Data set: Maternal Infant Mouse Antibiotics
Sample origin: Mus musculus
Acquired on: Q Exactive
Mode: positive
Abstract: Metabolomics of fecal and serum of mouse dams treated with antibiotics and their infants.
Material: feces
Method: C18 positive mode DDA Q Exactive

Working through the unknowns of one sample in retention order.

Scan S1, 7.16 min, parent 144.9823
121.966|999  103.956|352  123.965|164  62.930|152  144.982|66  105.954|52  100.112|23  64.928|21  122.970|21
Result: Reads as inorganic or metal-containing ion. (p = 0.80)

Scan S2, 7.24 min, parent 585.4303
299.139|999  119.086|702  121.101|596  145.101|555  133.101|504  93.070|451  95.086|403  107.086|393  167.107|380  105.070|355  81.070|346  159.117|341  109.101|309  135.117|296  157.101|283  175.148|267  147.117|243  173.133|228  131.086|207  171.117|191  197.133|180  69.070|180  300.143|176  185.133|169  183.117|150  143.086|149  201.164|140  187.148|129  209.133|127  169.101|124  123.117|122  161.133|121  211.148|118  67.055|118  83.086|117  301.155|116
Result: [M+H]+ of C40H56O3; best candidate, uncertain: Antheraxanthin, CC(C=CC=C(C)C=CC1=C(C)CC(O)CC1(C)C)=CC=CC=C(C)C=CC=C(C)C=CC12OC1(C)CC(O)CC2(C)C. (p = 0.51).
Peaks: 211.148 C16H19+ | 209.133 C16H17+ | 201.164 C15H21+ | 197.133 C15H17+ | 187.148 C14H19+ | 185.133 C14H17+ | 183.117 C14H15+ | 175.148 C13H19+ | 173.133 C13H17+ | 171.117 C13H15+ | 169.101 C13H13+ | 167.107 C10H15O2+ | 161.133 C12H17+ | 159.117 C12H15+ | 157.101 C12H13+ | 147.117 C11H15+ | 145.101 C11H13+ | 143.086 C11H11+ | 135.117 C10H15+ | 133.101 C10H13+ | 131.086 C10H11+ | 123.117 C9H15+ | 119.086 C9H11+ | 109.101 C8H13+ | 107.086 C8H11+ | 105.070 C8H9+ | 95.086 C7H11+ | 93.070 C7H9+ | 83.086 C6H11+ | 81.070 C6H9+ | 69.070 C5H9+ | 67.055 C5H7+
Ranked candidates for C40H56O3 [M+H]+: Antheraxanthin, CC(C=CC=C(C)C=CC1=C(C)CC(O)CC1(C)C)=CC=CC=C(C)C=CC=C(C)C=CC12OC1(C)CC(O)CC2(C)C 0.51 | Flavoxanthin, CC(C=CC=C(C)C=CC1C(C)=CC(O)CC1(C)C)=CC=CC=C(C)C=CC=C(C)C1C=C2C(C)(C)CC(O)CC2(C)O1 0.14 | CC(C=CC=C(C)C=CC1C(C)=CC(O)CC1(C)C)=CC=CC=C(C)C=CC=C(C)C=CC1(O)C(C)=CC(O)CC1(C)C 0.07 | none of these 0.28

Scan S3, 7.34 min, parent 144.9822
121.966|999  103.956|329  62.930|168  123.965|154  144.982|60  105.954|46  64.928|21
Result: Reads as inorganic or metal-containing ion. (p = 0.80)

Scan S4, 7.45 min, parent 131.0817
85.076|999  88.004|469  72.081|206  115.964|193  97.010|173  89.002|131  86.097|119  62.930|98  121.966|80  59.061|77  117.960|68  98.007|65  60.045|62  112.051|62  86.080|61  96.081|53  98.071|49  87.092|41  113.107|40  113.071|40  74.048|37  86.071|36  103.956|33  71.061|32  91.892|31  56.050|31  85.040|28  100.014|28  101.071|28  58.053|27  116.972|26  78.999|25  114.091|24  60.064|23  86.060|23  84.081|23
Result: Ion C5H11N2O2+, likely [M+H]+ of C5H10N2O2; structure open. This scan alone may not settle the call. (p = 0.85).
Peaks: 87.092 C4H11N2+ (CO2 lost) | 85.076 C4H9N2+ (CH2O2 lost) | 72.081 C4H10N+ (CHNO2 lost) | 60.045 C2H6NO+ (C3H5NO lost) | 59.061 C2H7N2+ (C3H4O2 lost)

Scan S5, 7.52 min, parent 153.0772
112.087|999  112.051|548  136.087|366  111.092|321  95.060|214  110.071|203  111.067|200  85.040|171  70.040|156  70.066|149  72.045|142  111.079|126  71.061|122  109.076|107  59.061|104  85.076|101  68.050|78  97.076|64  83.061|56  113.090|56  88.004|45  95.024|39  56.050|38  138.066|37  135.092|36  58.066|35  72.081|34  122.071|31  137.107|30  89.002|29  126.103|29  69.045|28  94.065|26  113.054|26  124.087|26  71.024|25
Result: Best ion formula, uncertain: C6H9N4O+. (p = 0.85).
Peaks: 112.051 C4H6N3O+ (C2H3N lost) | 111.067 C4H7N4+ (C2H2O lost) | 110.071 C5H8N3+ (HNCO lost) | 97.076 C5H9N2+ (CN2O lost) | 95.060 C5H7N2+ (CH2N2O lost) | 85.076 C4H9N2+ (C2N2O lost) | 85.040 C3H5N2O+ (C3H4N2 lost) | 83.061 C4H7N2+ (C2H2N2O lost) | 72.045 C3H6NO+ (C3H3N3 lost) | 71.061 C3H7N2+ (C3H2N2O lost) | 70.066 C4H8N+ (C2HN3O lost) | 68.050 C4H6N+ (C2H3N3O lost) | 59.061 C2H7N2+ (C4H2N2O lost)

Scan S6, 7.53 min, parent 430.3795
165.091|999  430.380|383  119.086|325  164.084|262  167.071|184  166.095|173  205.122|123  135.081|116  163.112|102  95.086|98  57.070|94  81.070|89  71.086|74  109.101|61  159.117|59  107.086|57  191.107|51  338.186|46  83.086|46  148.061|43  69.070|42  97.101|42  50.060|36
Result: By mass alone: 167.071 C9H11O3+, 165.091 C10H13O2+, 163.112 C11H15O+, 159.117 C12H15+, 135.081 C9H11O+, 119.086 C9H11+, 109.101 C8H13+, 107.086 C8H11+, 95.086 C7H11+, 81.070 C6H9+, 71.086 C5H11+, 57.070 C4H9+. Formula: undetermined. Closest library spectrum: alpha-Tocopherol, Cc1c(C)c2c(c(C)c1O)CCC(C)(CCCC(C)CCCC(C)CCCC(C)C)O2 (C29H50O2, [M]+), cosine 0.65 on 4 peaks; too weak to name it.

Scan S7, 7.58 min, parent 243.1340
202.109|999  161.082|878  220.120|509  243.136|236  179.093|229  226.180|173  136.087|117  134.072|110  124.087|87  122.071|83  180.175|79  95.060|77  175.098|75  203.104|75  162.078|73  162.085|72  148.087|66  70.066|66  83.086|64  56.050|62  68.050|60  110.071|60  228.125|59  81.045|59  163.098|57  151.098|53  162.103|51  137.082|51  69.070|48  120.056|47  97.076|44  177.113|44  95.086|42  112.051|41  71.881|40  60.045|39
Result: By mass alone: 163.098 C8H11N4+, 162.103 C9H12N3+, 161.082 C8H9N4+, 151.098 C7H11N4+, 148.087 C8H10N3+, 137.082 C6H9N4+, 136.087 C7H10N3+, 134.072 C7H8N3+, 124.087 C6H10N3+, 122.071 C6H8N3+, 110.071 C5H8N3+, 95.060 C5H7N2+, 83.086 C6H11+, 81.045 C4H5N2+, 70.066 C4H8N+, 68.050 C4H6N+, 56.050 C3H6N+. Formula: undetermined. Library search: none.

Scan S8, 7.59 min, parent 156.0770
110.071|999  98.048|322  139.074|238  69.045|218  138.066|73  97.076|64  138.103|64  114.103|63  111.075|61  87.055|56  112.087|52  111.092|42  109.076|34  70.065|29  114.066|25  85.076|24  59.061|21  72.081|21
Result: [M+H]+ of C6H9N3O2, probably histidine, NC(Cc1c[nH]cn1)C(=O)O. (p = 0.78).
Peaks: 139.074 C6H9N3O+• | 138.066 C6H8N3O+ (H2O lost) | 112.087 C5H10N3+ (CO2 lost) | 110.071 C5H8N3+ histidine immonium | 97.076 C5H9N2+ (CHNO2 lost) | 87.055 C3H7N2O+ (C3H3NO lost) | 69.045 C3H5N2+ (C3H5NO2 lost)
Ranked candidates for C6H9N3O2 [M+H]+: histidine, NC(Cc1c[nH]cn1)C(=O)O 0.78 | none of these 0.22

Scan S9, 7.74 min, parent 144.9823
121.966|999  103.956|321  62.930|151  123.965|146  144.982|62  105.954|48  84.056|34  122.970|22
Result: Reads as inorganic or metal-containing ion. (p = 0.80)

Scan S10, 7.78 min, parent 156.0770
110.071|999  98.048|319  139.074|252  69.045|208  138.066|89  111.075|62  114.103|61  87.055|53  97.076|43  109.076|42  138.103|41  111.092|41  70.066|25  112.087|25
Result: [M+H]+ of C6H9N3O2, probably histidine, NC(Cc1c[nH]cn1)C(=O)O. (p = 0.78).
Peaks: 139.074 C6H9N3O+• | 138.066 C6H8N3O+ (H2O lost) | 110.071 C5H8N3+ histidine immonium | 97.076 C5H9N2+ (CHNO2 lost) | 87.055 C3H7N2O+ (C3H3NO lost) | 69.045 C3H5N2+ (C3H5NO2 lost)
Ranked candidates for C6H9N3O2 [M+H]+: histidine, NC(Cc1c[nH]cn1)C(=O)O 0.78 | none of these 0.22

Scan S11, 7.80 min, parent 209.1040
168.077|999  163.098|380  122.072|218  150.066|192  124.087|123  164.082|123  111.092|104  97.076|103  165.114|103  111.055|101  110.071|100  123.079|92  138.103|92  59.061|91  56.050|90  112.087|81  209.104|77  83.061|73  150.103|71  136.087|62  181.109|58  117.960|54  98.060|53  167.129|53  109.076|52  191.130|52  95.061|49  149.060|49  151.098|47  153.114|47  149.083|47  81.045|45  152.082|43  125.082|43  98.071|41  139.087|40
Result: Best ion formula, uncertain: C9H13N4O2+. This scan alone may not settle the call. (p = 0.86).
Peaks: 209.104 C9H13N4O2+ (precursor) | 181.109 C8H13N4O+ (CO lost) | 168.077 C7H10N3O2+ (C2H3N lost) | 165.114 C8H13N4+ (CO2 lost) | 164.082 C8H10N3O+ (CH3NO lost) | 163.098 C8H11N4+ (CH2O2 lost) | 153.114 C7H13N4+ (C2O2 lost) | 152.082 C7H10N3O+ (C2H3NO lost) | 151.098 C7H11N4+ (C2H2O2 lost) | 150.103 C8H12N3+ (CHNO2 lost) | 150.066 C7H8N3O+ (C2H5NO lost) | 149.083 C7H9N4+ (C2H4O2 lost) | 138.103 C7H12N3+ (C2HNO2 lost) | 136.087 C7H10N3+ (C2H3NO2 lost) | 125.082 C5H9N4+ (C4H4O2 lost) | 124.087 C6H10N3+ (C3H3NO2 lost) | 122.072 C6H8N3+ (C3H5NO2 lost) | 112.087 C5H10N3+ (C4H3NO2 lost) | 111.092 C6H11N2+ (C3H2N2O2 lost) | 111.055 C5H7N2O+ (C4H6N2O lost) | 110.071 C5H8N3+ (C4H5NO2 lost) | 109.076 C6H9N2+ | 98.071 C4H8N3+ | 98.060 C5H8NO+ | 97.076 C5H9N2+ | 95.061 C5H7N2+ | 83.061 C4H7N2+ | 81.045 C4H5N2+ | 59.061 C2H7N2+ | 56.050 C3H6N+

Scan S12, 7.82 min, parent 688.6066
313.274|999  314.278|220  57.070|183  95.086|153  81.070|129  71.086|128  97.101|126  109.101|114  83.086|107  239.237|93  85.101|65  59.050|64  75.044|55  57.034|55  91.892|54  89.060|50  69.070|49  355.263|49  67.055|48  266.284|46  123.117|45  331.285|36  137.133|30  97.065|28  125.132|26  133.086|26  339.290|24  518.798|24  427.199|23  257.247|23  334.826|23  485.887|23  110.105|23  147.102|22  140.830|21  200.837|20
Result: Ion C40H82NO7+, likely [M+NH4]+ of C40H78O7; structure open. (p = 0.90).
Peaks: 355.263 C24H35O2+ | 313.274 C19H37O3+ | 266.284 C18H36N+ | 239.237 C16H31O+ | 123.117 C9H15+ | 109.101 C8H13+ | 97.101 C7H13+ | 95.086 C7H11+ | 85.101 C6H13+ | 83.086 C6H11+ | 81.070 C6H9+ | 75.044 C3H7O2+ | 71.086 C5H11+ | 69.070 C5H9+ | 67.055 C5H7+ | 59.050 C3H7O+ | 57.070 C4H9+ | 57.034 C3H5O+
Ranked candidates for C40H78O7 [M+NH4]+: CCCCCCCCCCCCCCCCCC(=O)OCC(O)COCC(O)COC(=O)CCCCCCCCCCCCCCC (in silico) 0.06 | CCCCCCCCCCCCCCCCCC(=O)OCC(COC(=O)CCCCCCCCCCCCCCC)OCC(O)CO 0.04 | CCCCCCCCCCCCCCCCCC(=O)OCC(CO)OC(CO)COC(=O)CCCCCCCCCCCCCCC 0.04 | none of these 0.86

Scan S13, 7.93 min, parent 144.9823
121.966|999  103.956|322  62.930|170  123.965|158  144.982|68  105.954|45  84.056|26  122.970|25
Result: Reads as inorganic or metal-containing ion. (p = 0.80)

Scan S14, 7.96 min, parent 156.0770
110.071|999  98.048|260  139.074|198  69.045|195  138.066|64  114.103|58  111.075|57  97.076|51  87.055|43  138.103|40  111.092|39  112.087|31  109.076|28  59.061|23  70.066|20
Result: [M+H]+ of C6H9N3O2, probably histidine, NC(Cc1c[nH]cn1)C(=O)O. (p = 0.78).
Peaks: 139.074 C6H9N3O+• | 138.066 C6H8N3O+ (H2O lost) | 110.071 C5H8N3+ histidine immonium | 97.076 C5H9N2+ (CHNO2 lost) | 87.055 C3H7N2O+ (C3H3NO lost) | 69.045 C3H5N2+ (C3H5NO2 lost)
Ranked candidates for C6H9N3O2 [M+H]+: histidine, NC(Cc1c[nH]cn1)C(=O)O 0.78 | none of these 0.22

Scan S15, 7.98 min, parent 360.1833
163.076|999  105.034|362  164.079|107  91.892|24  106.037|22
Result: Tentative formulas, best first: C20H27ClN3O+, score 0.10. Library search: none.

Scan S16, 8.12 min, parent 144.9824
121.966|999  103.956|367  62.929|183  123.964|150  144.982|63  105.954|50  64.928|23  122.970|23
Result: Reads as inorganic or metal-containing ion. (p = 0.80)
